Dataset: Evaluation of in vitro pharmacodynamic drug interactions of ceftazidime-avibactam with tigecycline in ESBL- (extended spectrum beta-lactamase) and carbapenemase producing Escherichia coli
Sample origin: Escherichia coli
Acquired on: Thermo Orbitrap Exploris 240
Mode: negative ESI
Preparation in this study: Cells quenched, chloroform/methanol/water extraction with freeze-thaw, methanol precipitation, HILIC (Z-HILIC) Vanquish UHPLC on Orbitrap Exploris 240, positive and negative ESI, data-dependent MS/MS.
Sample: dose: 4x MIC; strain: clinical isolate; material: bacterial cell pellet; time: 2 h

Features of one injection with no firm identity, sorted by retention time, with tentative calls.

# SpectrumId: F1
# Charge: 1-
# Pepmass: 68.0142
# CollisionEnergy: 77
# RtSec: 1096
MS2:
mass=50.0037;height=94(C3N- (H2O lost)) mass=51.1765;height=7
mass=53.0833;height=6 mass=68.0143;height=100(C3H2NO- precursor)
//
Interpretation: Likely formula C3H3NO ([M-H]-, ion C3H2NO-). A better scan would help confirm this. (p = 0.84)

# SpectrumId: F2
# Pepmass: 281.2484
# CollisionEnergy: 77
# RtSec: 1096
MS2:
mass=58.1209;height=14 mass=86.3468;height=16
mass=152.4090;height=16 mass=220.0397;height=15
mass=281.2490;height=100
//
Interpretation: The ion is C18H33O2-. A better scan would help confirm this.

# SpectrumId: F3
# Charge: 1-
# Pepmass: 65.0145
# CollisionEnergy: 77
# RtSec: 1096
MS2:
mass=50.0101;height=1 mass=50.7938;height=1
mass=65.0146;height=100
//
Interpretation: The ion is C3HN2-. A better scan would help confirm this.

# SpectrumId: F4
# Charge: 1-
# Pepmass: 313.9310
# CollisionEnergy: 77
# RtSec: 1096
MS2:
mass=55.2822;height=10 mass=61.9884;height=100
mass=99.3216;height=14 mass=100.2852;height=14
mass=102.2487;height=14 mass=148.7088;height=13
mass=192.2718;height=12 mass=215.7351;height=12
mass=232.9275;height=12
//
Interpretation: Likely inorganic or metal-containing ion. (p = 0.80)

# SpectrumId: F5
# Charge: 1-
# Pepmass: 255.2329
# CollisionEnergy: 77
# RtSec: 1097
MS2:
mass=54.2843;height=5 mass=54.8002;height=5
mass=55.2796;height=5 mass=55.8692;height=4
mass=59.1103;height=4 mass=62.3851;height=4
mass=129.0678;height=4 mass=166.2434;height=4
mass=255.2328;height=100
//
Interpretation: The ion is C16H31O2-. A better scan would help confirm this.

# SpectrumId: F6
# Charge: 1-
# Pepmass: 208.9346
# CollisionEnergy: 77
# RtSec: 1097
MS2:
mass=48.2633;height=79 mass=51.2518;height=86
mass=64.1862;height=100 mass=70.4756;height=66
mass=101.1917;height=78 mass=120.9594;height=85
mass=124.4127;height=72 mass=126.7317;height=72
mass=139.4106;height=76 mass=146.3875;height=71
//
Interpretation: Tentative composition C2H6ClO5S2-. Another ion of the same compound would help confirm this. Much of the strong signal is not assigned to this ion.

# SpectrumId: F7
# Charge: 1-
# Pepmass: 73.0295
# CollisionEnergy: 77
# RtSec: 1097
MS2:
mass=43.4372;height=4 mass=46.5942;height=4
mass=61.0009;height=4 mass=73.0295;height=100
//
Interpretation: The ion is C3H5O2-. A better scan would help confirm this.

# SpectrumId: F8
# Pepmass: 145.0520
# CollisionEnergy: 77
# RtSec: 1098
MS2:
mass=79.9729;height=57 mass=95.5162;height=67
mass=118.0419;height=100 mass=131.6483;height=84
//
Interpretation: The ion is C7H5N4-. A better scan would help confirm this. Much of the strong signal is not assigned to this ion.
